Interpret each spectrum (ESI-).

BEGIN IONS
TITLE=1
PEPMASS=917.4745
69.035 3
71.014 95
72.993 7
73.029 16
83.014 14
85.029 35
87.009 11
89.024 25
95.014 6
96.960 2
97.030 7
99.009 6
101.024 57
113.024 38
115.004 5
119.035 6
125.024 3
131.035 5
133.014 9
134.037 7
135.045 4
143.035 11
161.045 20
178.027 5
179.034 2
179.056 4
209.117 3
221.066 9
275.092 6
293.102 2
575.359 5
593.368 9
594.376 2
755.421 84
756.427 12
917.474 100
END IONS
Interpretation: Tentative composition C45H73O19-. Class: Steroids and steroid derivatives. Estimated probability 0.82. Energy setting: 27.5.
Annotated peaks: 917.474 C45H73O19- (precursor) | 575.359 C33H51O8- | 161.045 C6H9O5- | 143.035 C6H7O4- | 135.045 C8H7O2- | 133.014 C4H5O5- | 131.035 C5H7O4- | 119.035 C4H7O4- | 115.004 C4H3O4- | 113.024 C5H5O3- | 101.024 C4H5O3- | 99.009 C4H3O3- | 97.030 C5H5O2- | 95.014 C5H3O2- | 89.024 C3H5O3- | 87.009 C3H3O3- | 85.029 C4H5O2- | 83.014 C4H3O2- | 73.029 C3H5O2- | 72.993 C2HO3- | 71.014 C3H3O2-

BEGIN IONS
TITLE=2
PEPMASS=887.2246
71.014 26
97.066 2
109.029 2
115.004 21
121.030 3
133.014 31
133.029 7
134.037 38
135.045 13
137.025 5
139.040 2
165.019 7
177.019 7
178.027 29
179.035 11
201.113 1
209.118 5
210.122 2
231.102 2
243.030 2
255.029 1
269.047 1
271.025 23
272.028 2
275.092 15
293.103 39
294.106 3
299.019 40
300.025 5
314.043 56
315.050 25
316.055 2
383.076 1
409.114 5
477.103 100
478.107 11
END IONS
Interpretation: Tentative composition C41H43O22-. Energy setting: 27.5.

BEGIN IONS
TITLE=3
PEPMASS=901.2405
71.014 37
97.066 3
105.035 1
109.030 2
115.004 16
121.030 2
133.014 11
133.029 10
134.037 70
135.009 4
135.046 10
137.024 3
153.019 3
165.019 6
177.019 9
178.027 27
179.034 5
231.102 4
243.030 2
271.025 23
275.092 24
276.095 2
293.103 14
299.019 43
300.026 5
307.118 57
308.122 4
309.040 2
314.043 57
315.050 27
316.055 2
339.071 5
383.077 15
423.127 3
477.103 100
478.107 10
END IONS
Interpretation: C42H45O22-; most likely C42H46O22 as [M-H]-. No structure assigned. Energy setting: 27.5.

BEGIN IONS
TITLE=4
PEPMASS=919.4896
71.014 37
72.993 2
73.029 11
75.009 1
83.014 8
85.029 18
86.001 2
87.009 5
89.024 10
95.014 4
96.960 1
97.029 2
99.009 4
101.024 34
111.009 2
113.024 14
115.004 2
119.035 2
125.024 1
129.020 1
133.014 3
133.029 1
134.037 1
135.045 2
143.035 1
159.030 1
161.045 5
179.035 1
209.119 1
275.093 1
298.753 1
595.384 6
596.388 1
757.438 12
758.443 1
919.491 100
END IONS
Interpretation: Tentative composition C45H75O19-. Estimated probability 0.58. Energy setting: 27.5.
Annotated peaks: 919.491 C45H75O19- (precursor) | 757.438 C39H65O14- | 161.045 C6H9O5- | 143.035 C6H7O4- | 135.045 C8H7O2- | 133.014 C4H5O5- | 119.035 C4H7O4- | 115.004 C4H3O4- | 113.024 C5H5O3- | 111.009 C5H3O3- | 101.024 C4H5O3- | 99.009 C4H3O3- | 97.029 C5H5O2- | 95.014 C5H3O2- | 89.024 C3H5O3- | 87.009 C3H3O3- | 85.029 C4H5O2- | 83.014 C4H3O2- | 73.029 C3H5O2- | 72.993 C2HO3- | 71.014 C3H3O2-

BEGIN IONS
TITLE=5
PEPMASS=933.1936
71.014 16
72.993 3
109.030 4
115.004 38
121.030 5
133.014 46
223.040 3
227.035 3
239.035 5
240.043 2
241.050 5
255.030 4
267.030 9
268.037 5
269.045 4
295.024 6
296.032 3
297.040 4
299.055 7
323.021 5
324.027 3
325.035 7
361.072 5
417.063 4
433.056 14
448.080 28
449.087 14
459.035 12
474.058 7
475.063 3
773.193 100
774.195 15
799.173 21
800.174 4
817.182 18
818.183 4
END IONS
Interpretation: Fragments with one fitting formula: 115.004 C4H3O4-, 71.014 C3H3O2-. No confident formula. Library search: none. Energy setting: 27.5.

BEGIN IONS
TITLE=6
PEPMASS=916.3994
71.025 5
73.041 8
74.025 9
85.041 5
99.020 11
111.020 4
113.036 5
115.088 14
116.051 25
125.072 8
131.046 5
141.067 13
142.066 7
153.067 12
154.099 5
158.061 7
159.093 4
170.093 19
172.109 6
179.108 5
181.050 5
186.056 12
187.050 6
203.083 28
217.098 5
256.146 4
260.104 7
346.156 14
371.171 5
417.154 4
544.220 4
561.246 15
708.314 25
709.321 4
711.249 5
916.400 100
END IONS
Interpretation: Fragments with one fitting formula: 170.093 C7H12N3O2-, 154.099 C7H12N3O-, 153.067 C7H9N2O2-, 142.066 C10H8N-, 141.067 C6H9N2O2-, 125.072 C6H9N2O-, 116.051 C8H6N-, 115.088 C5H11N2O-, 113.036 C4H5N2O2-, 111.020 C4H3N2O2-, 99.020 C3H3N2O2-, 85.041 C3H5N2O-, 74.025 C2H4NO2-, 73.041 C2H5N2O-, 71.025 C2H3N2O-. No confident formula. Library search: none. Energy setting: 27.5.

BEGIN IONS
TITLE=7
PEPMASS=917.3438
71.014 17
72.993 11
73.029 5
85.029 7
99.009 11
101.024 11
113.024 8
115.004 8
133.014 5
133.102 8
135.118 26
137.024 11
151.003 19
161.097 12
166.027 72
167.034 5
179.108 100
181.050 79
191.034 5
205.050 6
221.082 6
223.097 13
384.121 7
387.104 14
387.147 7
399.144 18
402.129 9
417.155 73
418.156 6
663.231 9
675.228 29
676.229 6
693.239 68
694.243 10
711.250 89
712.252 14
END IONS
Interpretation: Fragments with one fitting formula: 135.118 C10H15-, 115.004 C4H3O4-, 113.024 C5H5O3-, 101.024 C4H5O3-, 99.009 C4H3O3-, 85.029 C4H5O2-, 73.029 C3H5O2-, 72.993 C2HO3-, 71.014 C3H3O2-. No confident formula. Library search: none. Energy setting: 27.5.

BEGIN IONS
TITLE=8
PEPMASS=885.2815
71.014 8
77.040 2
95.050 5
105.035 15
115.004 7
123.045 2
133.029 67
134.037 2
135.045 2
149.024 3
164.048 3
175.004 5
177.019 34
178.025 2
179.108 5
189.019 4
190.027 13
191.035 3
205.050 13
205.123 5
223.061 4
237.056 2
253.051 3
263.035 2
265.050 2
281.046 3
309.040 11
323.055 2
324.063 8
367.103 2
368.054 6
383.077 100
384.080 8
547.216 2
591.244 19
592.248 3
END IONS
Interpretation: Fragments with one fitting formula: 115.004 C4H3O4-, 71.014 C3H3O2-. No confident formula. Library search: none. Energy setting: 27.5.

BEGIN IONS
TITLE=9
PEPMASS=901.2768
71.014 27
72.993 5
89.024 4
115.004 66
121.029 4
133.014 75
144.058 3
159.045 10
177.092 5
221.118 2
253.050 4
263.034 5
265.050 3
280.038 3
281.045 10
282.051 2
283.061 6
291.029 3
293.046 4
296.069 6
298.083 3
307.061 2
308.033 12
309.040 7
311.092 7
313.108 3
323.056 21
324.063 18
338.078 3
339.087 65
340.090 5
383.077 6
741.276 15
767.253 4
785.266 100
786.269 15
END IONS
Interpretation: Fragments with one fitting formula: 115.004 C4H3O4-, 72.993 C2HO3-, 71.014 C3H3O2-. No confident formula. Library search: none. Energy setting: 27.5.

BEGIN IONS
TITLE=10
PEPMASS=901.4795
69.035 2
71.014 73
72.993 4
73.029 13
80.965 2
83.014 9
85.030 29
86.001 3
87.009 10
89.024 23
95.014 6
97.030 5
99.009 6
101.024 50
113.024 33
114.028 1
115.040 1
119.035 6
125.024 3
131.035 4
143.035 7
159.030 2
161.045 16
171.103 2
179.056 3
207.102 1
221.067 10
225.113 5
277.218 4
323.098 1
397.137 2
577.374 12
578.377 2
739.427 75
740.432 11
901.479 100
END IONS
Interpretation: Ion formula C45H73O18-; adduct and structure open. Class: Steroids and steroid derivatives. Estimated probability 1.00. Energy setting: 27.5.
Annotated peaks: 901.479 C45H73O18- (precursor) | 277.218 C18H29O2- | 225.113 C12H17O4- | 221.067 C8H13O7- | 161.045 C6H9O5- | 143.035 C6H7O4- | 131.035 C5H7O4- | 125.024 C6H5O3- | 119.035 C4H7O4- | 113.024 C5H5O3- | 101.024 C4H5O3- | 99.009 C4H3O3- | 97.030 C5H5O2- | 95.014 C5H3O2- | 89.024 C3H5O3- | 87.009 C3H3O3- | 85.030 C4H5O2- | 83.014 C4H3O2- | 73.029 C3H5O2- | 72.993 C2HO3- | 71.014 C3H3O2-

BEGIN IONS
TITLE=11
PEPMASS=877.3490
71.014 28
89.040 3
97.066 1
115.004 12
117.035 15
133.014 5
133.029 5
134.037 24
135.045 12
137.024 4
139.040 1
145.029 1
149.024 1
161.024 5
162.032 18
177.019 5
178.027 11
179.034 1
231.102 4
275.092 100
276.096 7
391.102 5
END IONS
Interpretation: Fragments with one fitting formula: 115.004 C4H3O4-, 71.014 C3H3O2-. No confident formula. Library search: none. Energy setting: 27.5.

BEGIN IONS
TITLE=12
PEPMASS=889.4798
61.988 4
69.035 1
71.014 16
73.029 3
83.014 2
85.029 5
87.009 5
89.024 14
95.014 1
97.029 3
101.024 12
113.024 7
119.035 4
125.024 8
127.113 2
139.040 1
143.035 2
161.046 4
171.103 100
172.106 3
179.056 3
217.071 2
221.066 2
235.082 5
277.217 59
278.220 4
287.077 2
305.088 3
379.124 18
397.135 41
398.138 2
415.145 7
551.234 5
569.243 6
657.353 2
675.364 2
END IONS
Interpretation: Tentative composition C44H73O18-. Estimated probability 0.64. Energy setting: 27.5.
Annotated peaks: 235.082 C9H15O7- | 171.103 C9H15O3- | 161.046 C6H9O5- | 125.024 C6H5O3- | 113.024 C5H5O3- | 101.024 C4H5O3- | 89.024 C3H5O3- | 87.009 C3H3O3- | 85.029 C4H5O2- | 71.014 C3H3O2-

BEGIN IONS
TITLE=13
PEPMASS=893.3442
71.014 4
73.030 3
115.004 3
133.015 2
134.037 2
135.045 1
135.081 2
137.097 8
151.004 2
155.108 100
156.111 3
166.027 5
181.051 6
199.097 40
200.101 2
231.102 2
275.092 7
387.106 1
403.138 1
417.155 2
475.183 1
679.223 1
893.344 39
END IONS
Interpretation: Fragments with one fitting formula: 155.108 C9H15O2-, 137.097 C9H13O-. No confident formula. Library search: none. Energy setting: 27.5.

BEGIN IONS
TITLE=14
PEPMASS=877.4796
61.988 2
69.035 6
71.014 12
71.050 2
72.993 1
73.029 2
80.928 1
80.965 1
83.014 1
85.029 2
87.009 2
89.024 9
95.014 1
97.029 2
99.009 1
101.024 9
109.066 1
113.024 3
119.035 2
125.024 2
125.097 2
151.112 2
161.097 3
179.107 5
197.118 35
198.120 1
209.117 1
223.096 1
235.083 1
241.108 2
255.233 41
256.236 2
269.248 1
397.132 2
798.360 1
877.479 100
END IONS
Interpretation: Tentative composition C43H73O18-. Estimated probability 0.59. Energy setting: 27.5.
Annotated peaks: 877.479 C43H73O18- (precursor) | 397.132 C22H21O7- | 197.118 C11H17O3- | 179.107 C11H15O2- | 161.097 C11H13O- | 151.112 C10H15O- | 125.097 C8H13O- | 125.024 C6H5O3- | 113.024 C5H5O3- | 101.024 C4H5O3- | 97.029 C5H5O2- | 89.024 C3H5O3- | 87.009 C3H3O3- | 85.029 C4H5O2- | 73.029 C3H5O2- | 71.050 C4H7O- | 71.014 C3H3O2- | 69.035 C4H5O-

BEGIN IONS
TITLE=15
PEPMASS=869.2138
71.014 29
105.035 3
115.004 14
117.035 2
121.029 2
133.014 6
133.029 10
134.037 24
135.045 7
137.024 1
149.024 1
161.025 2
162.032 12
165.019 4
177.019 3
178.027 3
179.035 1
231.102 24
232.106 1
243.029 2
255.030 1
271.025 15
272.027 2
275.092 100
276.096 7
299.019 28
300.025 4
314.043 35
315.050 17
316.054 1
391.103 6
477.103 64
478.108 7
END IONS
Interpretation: Fragments with one fitting formula: 115.004 C4H3O4-, 71.014 C3H3O2-. No confident formula. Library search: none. Energy setting: 27.5.

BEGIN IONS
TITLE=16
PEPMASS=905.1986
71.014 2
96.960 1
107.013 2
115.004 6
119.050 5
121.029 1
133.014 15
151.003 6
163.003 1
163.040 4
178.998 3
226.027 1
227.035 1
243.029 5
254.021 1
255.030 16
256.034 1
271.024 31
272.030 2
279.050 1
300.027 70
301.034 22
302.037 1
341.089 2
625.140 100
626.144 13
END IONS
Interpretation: Tentative composition C40H41O24-. Energy setting: 27.5.

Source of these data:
Species named by the depositors: Solanum nigrum
Acquired on: Q Exactive
Dataset: Reference metabolome of Solanum nigrum, several tissues, redundant spectra removed
